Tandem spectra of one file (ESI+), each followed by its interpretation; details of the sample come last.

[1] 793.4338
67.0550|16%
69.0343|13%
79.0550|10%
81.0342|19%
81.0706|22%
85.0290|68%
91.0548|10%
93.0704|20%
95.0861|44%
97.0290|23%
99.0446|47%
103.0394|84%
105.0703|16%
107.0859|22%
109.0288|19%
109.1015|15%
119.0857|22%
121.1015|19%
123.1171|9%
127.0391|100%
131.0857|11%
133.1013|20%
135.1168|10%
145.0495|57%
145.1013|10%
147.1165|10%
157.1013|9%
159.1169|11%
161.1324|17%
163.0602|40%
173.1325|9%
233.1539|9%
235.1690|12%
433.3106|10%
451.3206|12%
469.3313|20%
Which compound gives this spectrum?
Fragments with one fitting formula: 173.1325 C13H17+, 163.0602 C6H11O5+, 161.1324 C12H17+, 159.1169 C12H15+, 157.1013 C12H13+, 145.1013 C11H13+, 145.0495 C6H9O4+, 135.1168 C10H15+, 133.1013 C10H13+, 131.0857 C10H11+, 127.0391 C6H7O3+, 123.1171 C9H15+, 121.1015 C9H13+, 119.0857 C9H11+, 109.1015 C8H13+, 109.0288 C6H5O2+, 107.0859 C8H11+, 105.0703 C8H9+, 103.0394 C4H7O3+, 99.0446 C5H7O2+, 97.0290 C5H5O2+, 95.0861 C7H11+, 93.0704 C7H9+, 91.0548 C7H7+, 85.0290 C4H5O2+. Collision energy 27.5.

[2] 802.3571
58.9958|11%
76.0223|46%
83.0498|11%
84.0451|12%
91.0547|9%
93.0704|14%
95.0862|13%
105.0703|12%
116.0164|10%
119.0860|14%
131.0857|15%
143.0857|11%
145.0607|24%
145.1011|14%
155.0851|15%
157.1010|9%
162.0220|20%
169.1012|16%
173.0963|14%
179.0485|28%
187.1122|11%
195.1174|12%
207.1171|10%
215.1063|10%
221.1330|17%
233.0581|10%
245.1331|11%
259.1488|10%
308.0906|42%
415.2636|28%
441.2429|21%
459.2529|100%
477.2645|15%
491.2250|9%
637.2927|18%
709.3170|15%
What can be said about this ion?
Fragments with one fitting formula: 169.1012 C13H13+, 157.1010 C12H13+, 145.1011 C11H13+, 145.0607 C5H9N2O3+, 143.0857 C11H11+, 131.0857 C10H11+, 119.0860 C9H11+, 105.0703 C8H9+, 95.0862 C7H11+, 93.0704 C7H9+, 91.0547 C7H7+, 84.0451 C4H6NO+. Collision energy 27.5.

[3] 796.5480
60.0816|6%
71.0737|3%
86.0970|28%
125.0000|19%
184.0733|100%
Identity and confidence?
Ion C44H79NO9P+, likely [M+H]+ of C44H78NO9P; structure open. Likely class: Glycerophospholipids. Collision energy 27.5.
Peaks:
m/z 60.0816 C3H10N+
m/z 86.0970 C5H12N+
m/z 125.0000 C2H6O4P+
m/z 184.0733 C5H15NO4P+

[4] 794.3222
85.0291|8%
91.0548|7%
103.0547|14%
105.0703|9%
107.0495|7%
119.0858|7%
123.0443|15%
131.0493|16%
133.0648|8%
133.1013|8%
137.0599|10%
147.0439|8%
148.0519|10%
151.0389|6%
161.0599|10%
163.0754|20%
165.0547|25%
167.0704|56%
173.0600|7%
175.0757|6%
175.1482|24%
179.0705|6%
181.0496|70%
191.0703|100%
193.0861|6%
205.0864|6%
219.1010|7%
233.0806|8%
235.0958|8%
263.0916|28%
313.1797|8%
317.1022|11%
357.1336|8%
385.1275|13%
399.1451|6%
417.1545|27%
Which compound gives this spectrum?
Tentatively COc1cc(C(O)C(CO)Oc2c(OC)cc(C3OC(c4cc(OC)c(O)c(OC)c4)C4COCC34)cc2OC)ccc1OC1OC(CO)C(O)C(O)C1O or a related isomer (C38H48O17, [M+NH4]+). Collision energy 27.5.
Peaks:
m/z 85.0291 C4H5O2+
m/z 91.0548 C7H7+
m/z 103.0547 C8H7+
m/z 105.0703 C8H9+
m/z 107.0495 C7H7O+
m/z 119.0858 C9H11+
m/z 123.0443 C7H7O2+
m/z 131.0493 C9H7O+
m/z 133.0648 C9H9O+
m/z 133.1013 C10H13+
m/z 137.0599 C8H9O2+
m/z 147.0439 C9H7O2+
m/z 148.0519 C9H8O2+•
m/z 151.0389 C8H7O3+
m/z 161.0599 C10H9O2+
m/z 163.0754 C10H11O2+
m/z 165.0547 C9H9O3+
m/z 167.0704 C9H11O3+
m/z 173.0600 C11H9O2+
m/z 175.0757 C11H11O2+
m/z 175.1482 C13H19+
m/z 179.0705 C10H11O3+
m/z 181.0496 C9H9O4+
m/z 191.0703 C11H11O3+
m/z 193.0861 C11H13O3+
m/z 205.0864 C12H13O3+
m/z 219.1010 C13H15O3+
m/z 233.0806 C13H13O4+
m/z 263.0916 C14H15O5+
m/z 313.1797 C20H25O3+
m/z 317.1022 C17H17O6+
m/z 357.1336 C20H21O6+
m/z 399.1451 C22H23O7+
m/z 417.1545 C22H25O8+

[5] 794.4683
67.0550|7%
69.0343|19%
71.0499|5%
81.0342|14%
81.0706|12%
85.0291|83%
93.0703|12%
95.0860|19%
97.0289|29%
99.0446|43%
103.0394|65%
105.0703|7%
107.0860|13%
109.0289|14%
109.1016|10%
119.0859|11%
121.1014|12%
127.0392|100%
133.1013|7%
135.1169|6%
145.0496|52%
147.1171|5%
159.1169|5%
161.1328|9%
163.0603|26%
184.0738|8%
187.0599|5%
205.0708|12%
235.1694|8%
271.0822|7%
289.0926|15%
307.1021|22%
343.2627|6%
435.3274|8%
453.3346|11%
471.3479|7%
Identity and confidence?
Tentatively CC(=CCCC(C)C1CCC2(C)C3CC(O)C4C(C)(C)C(=O)CCC45CC35CCC12C)C(=O)OC1OC(COC(=O)CC(C)(O)CC(=O)O)C(O)C(O)C1O or a related isomer (C42H64O13, [M+NH4]+). Collision energy 27.5.
Peaks:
m/z 67.0550 C5H7+
m/z 69.0343 C4H5O+
m/z 71.0499 C4H7O+
m/z 81.0342 C5H5O+
m/z 81.0706 C6H9+
m/z 85.0291 C4H5O2+
m/z 93.0703 C7H9+
m/z 95.0860 C7H11+
m/z 97.0289 C5H5O2+
m/z 99.0446 C5H7O2+
m/z 103.0394 C4H7O3+
m/z 105.0703 C8H9+
m/z 107.0860 C8H11+
m/z 109.0289 C6H5O2+
m/z 109.1016 C8H13+
m/z 119.0859 C9H11+
m/z 121.1014 C9H13+
m/z 127.0392 C6H7O3+
m/z 133.1013 C10H13+
m/z 135.1169 C10H15+
m/z 145.0496 C6H9O4+
m/z 147.1171 C11H15+
m/z 159.1169 C12H15+
m/z 161.1328 C12H17+
m/z 163.0603 C6H11O5+
m/z 187.0599 C8H11O5+
m/z 205.0708 C8H13O6+
m/z 235.1694 C15H23O2+
m/z 271.0822 C12H15O7+
m/z 289.0926 C12H17O8+
m/z 307.1021 C12H19O9+
m/z 343.2627 C23H35O2+
m/z 435.3274 C30H43O2+
m/z 471.3479 C30H47O4+

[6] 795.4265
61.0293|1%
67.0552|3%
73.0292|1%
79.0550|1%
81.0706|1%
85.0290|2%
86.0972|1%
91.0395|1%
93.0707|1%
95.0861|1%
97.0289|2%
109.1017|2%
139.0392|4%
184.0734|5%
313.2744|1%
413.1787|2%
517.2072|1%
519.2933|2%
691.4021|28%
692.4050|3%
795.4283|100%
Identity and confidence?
Fragments with one fitting formula: 139.0392 C7H7O3+, 109.1017 C8H13+, 97.0289 C5H5O2+, 85.0290 C4H5O2+. Collision energy 27.5.

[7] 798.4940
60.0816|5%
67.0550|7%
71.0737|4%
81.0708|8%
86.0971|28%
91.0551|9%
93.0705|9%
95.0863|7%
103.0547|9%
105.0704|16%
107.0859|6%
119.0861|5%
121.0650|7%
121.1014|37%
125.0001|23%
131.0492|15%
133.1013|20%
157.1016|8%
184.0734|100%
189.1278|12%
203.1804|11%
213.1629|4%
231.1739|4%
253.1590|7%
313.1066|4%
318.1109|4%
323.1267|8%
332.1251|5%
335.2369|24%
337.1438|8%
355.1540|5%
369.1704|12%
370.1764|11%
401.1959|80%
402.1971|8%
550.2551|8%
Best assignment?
Fragments with one fitting formula: 157.1016 C12H13+, 133.1013 C10H13+, 121.1014 C9H13+, 121.0650 C8H9O+, 107.0859 C8H11+, 105.0704 C8H9+, 103.0547 C8H7+, 93.0705 C7H9+, 86.0971 C5H12N+. Collision energy 27.5.

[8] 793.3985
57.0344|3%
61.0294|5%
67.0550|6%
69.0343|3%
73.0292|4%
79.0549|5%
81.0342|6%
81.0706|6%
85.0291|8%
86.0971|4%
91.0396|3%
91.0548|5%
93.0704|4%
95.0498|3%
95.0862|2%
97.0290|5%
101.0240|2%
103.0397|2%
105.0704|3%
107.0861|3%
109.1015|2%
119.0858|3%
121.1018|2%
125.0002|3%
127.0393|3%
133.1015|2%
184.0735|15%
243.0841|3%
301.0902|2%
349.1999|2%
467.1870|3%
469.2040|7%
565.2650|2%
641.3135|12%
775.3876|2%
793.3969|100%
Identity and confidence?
Precursor loses H2O to 775.3876. Fragments with one fitting formula: 133.1015 C10H13+, 127.0393 C6H7O3+, 121.1018 C9H13+, 119.0858 C9H11+, 109.1015 C8H13+, 107.0861 C8H11+, 105.0704 C8H9+, 103.0397 C4H7O3+, 101.0240 C4H5O3+, 97.0290 C5H5O2+, 95.0862 C7H11+, 95.0498 C6H7O+, 93.0704 C7H9+, 91.0548 C7H7+, 91.0396 C3H7O3+, 86.0971 C5H12N+. Collision energy 27.5.

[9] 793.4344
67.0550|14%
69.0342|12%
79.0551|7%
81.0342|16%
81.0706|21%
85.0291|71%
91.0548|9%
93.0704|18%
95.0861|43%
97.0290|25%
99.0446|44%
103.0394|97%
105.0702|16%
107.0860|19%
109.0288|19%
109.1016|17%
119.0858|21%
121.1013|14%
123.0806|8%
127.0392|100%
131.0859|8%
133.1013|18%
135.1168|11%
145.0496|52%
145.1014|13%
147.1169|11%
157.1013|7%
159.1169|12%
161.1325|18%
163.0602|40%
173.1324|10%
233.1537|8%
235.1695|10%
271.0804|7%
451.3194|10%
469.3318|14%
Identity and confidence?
Fragments with one fitting formula: 173.1324 C13H17+, 163.0602 C6H11O5+, 161.1325 C12H17+, 159.1169 C12H15+, 157.1013 C12H13+, 147.1169 C11H15+, 145.1014 C11H13+, 145.0496 C6H9O4+, 135.1168 C10H15+, 133.1013 C10H13+, 131.0859 C10H11+, 127.0392 C6H7O3+, 123.0806 C8H11O+, 121.1013 C9H13+, 119.0858 C9H11+, 109.1016 C8H13+, 109.0288 C6H5O2+, 107.0860 C8H11+, 105.0702 C8H9+, 103.0394 C4H7O3+, 99.0446 C5H7O2+, 97.0290 C5H5O2+, 95.0861 C7H11+, 93.0704 C7H9+, 91.0548 C7H7+, 85.0291 C4H5O2+. Collision energy 27.5.

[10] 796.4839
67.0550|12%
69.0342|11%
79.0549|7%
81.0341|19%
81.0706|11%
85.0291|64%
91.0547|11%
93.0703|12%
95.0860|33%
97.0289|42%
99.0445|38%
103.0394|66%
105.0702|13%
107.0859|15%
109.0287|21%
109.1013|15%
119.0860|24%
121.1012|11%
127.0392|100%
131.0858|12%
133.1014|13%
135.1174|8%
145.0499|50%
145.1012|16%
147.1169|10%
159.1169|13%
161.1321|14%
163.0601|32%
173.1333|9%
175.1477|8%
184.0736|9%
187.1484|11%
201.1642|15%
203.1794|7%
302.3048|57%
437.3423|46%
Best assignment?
Ion C42H70NO13+, likely [M+NH4]+ of C42H66O13; structure open. Collision energy 27.5.
Peaks:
m/z 67.0550 C5H7+
m/z 69.0342 C4H5O+
m/z 79.0549 C6H7+
m/z 81.0341 C5H5O+
m/z 81.0706 C6H9+
m/z 85.0291 C4H5O2+
m/z 91.0547 C7H7+
m/z 93.0703 C7H9+
m/z 95.0860 C7H11+
m/z 97.0289 C5H5O2+
m/z 99.0445 C5H7O2+
m/z 103.0394 C4H7O3+
m/z 105.0702 C8H9+
m/z 107.0859 C8H11+
m/z 109.0287 C6H5O2+
m/z 109.1013 C8H13+
m/z 119.0860 C9H11+
m/z 121.1012 C9H13+
m/z 127.0392 C6H7O3+
m/z 131.0858 C10H11+
m/z 133.1014 C10H13+
m/z 135.1174 C10H15+
m/z 145.0499 C6H9O4+
m/z 145.1012 C11H13+
m/z 147.1169 C11H15+
m/z 159.1169 C12H15+
m/z 161.1321 C12H17+
m/z 163.0601 C6H11O5+
m/z 173.1333 C13H17+
m/z 175.1477 C13H19+
m/z 187.1484 C14H19+
m/z 201.1642 C15H21+
m/z 203.1794 C15H23+
m/z 437.3423 C30H45O2+

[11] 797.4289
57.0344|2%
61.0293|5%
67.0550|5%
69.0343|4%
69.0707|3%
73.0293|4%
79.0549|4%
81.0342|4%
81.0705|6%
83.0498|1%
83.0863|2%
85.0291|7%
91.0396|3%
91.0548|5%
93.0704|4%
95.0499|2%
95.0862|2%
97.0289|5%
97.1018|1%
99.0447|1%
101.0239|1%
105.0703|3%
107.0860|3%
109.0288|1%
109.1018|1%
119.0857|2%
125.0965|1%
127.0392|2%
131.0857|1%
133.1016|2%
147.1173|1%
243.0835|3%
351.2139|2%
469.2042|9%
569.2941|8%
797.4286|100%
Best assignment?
Best ion formula, uncertain: C39H66NaO15+. Collision energy 27.5.
Peaks:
m/z 57.0344 C3H5O+
m/z 61.0293 C2H5O2+
m/z 67.0550 C5H7+
m/z 69.0343 C4H5O+
m/z 69.0707 C5H9+
m/z 73.0293 C3H5O2+
m/z 79.0549 C6H7+
m/z 81.0342 C5H5O+
m/z 81.0705 C6H9+
m/z 83.0498 C5H7O+
m/z 83.0863 C6H11+
m/z 85.0291 C4H5O2+
m/z 91.0396 C3H7O3+
m/z 91.0548 C7H7+
m/z 93.0704 C7H9+
m/z 95.0499 C6H7O+
m/z 95.0862 C7H11+
m/z 97.0289 C5H5O2+
m/z 97.1018 C7H13+
m/z 99.0447 C5H7O2+
m/z 101.0239 C4H5O3+
m/z 105.0703 C8H9+
m/z 107.0860 C8H11+
m/z 109.0288 C6H5O2+
m/z 109.1018 C8H13+
m/z 119.0857 C9H11+
m/z 125.0965 C8H13O+
m/z 127.0392 C6H7O3+
m/z 131.0857 C10H11+
m/z 133.1016 C10H13+
m/z 147.1173 C11H15+
m/z 243.0835 C9H16NaO6+
m/z 351.2139 C18H32NaO5+
m/z 469.2042 C21H34NaO10+
m/z 569.2941 C27H46NaO11+
m/z 797.4286 precursor

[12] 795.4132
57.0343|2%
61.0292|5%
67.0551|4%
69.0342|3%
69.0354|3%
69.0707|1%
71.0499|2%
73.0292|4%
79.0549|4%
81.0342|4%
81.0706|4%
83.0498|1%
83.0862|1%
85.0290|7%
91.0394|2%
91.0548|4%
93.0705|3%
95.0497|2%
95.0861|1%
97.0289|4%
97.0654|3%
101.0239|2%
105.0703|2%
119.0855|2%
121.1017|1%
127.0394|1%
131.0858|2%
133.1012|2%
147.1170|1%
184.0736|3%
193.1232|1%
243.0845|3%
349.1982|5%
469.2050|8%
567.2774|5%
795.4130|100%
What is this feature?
Fragments with one fitting formula: 147.1170 C11H15+, 133.1012 C10H13+, 131.0858 C10H11+, 127.0394 C6H7O3+, 121.1017 C9H13+, 119.0855 C9H11+, 105.0703 C8H9+, 101.0239 C4H5O3+, 97.0654 C6H9O+, 97.0289 C5H5O2+, 95.0861 C7H11+, 95.0497 C6H7O+, 93.0705 C7H9+, 91.0548 C7H7+, 91.0394 C3H7O3+, 85.0290 C4H5O2+, 83.0862 C6H11+. Collision energy 27.5.

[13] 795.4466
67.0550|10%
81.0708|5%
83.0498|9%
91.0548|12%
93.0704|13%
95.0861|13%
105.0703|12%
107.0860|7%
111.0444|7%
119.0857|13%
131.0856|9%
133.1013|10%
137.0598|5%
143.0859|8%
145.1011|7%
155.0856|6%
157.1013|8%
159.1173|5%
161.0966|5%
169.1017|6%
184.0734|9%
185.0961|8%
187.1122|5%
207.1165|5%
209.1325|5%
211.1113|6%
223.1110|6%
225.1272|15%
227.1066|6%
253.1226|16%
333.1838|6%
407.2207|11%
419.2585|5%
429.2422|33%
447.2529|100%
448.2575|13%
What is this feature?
Fragments with one fitting formula: 169.1017 C13H13+, 159.1173 C12H15+, 157.1013 C12H13+, 155.0856 C12H11+, 145.1011 C11H13+, 143.0859 C11H11+, 133.1013 C10H13+, 131.0856 C10H11+, 119.0857 C9H11+, 111.0444 C6H7O2+, 107.0860 C8H11+, 105.0703 C8H9+, 95.0861 C7H11+, 93.0704 C7H9+, 91.0548 C7H7+, 83.0498 C5H7O+. Collision energy 27.5.

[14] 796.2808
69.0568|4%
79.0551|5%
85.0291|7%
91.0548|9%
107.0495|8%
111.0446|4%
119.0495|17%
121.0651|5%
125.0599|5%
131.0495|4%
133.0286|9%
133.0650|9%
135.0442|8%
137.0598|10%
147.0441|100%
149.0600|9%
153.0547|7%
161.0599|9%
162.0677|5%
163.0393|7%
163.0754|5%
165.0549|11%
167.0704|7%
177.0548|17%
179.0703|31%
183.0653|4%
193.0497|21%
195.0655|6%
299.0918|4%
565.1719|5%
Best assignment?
Best ion formula, uncertain: C40H46NO16+. Collision energy 27.5.
Peaks:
m/z 79.0551 C6H7+
m/z 85.0291 C4H5O2+
m/z 91.0548 C7H7+
m/z 107.0495 C7H7O+
m/z 119.0495 C8H7O+
m/z 121.0651 C8H9O+
m/z 125.0599 C7H9O2+
m/z 133.0286 C8H5O2+
m/z 133.0650 C9H9O+
m/z 135.0442 C8H7O2+
m/z 137.0598 C8H9O2+
m/z 147.0441 C9H7O2+
m/z 149.0600 C9H9O2+
m/z 153.0547 C8H9O3+
m/z 161.0599 C10H9O2+
m/z 163.0393 C9H7O3+
m/z 163.0754 C10H11O2+
m/z 165.0549 C9H9O3+
m/z 167.0704 C9H11O3+
m/z 177.0548 C10H9O3+
m/z 179.0703 C10H11O3+
m/z 193.0497 C10H9O4+
m/z 195.0655 C10H11O4+
m/z 299.0918 C17H15O5+
m/z 565.1719 C30H29O11+

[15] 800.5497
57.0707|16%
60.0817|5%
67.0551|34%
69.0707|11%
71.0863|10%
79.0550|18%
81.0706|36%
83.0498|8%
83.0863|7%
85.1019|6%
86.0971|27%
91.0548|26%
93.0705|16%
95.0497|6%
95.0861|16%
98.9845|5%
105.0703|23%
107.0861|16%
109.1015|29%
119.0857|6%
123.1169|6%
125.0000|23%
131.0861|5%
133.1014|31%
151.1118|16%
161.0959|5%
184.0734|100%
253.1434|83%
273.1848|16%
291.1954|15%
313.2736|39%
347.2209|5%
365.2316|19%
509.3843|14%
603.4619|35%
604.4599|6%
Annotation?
Fragments with one fitting formula: 151.1118 C10H15O+, 133.1014 C10H13+, 123.1169 C9H15+, 119.0857 C9H11+, 109.1015 C8H13+, 107.0861 C8H11+, 105.0703 C8H9+, 95.0861 C7H11+, 95.0497 C6H7O+, 93.0705 C7H9+, 91.0548 C7H7+, 86.0971 C5H12N+, 83.0498 C5H7O+. Collision energy 27.5.

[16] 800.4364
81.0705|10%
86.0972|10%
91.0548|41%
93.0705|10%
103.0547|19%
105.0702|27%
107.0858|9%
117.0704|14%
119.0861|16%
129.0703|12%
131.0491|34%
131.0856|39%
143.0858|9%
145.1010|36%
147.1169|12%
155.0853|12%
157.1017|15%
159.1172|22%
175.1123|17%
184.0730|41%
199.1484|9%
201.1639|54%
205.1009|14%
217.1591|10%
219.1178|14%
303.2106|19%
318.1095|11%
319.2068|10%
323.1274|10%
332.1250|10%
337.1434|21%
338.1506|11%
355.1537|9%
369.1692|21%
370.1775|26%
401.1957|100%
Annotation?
Fragments with one fitting formula: 159.1172 C12H15+, 157.1017 C12H13+, 155.0853 C12H11+, 147.1169 C11H15+, 145.1010 C11H13+, 143.0858 C11H11+, 131.0856 C10H11+, 129.0703 C10H9+, 119.0861 C9H11+, 117.0704 C9H9+, 107.0858 C8H11+, 105.0702 C8H9+, 103.0547 C8H7+, 93.0705 C7H9+, 91.0548 C7H7+. Collision energy 27.5.

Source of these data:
Organism listed for the study: Schisandra chinensis
Mass spectrometer: Q Exactive
Title: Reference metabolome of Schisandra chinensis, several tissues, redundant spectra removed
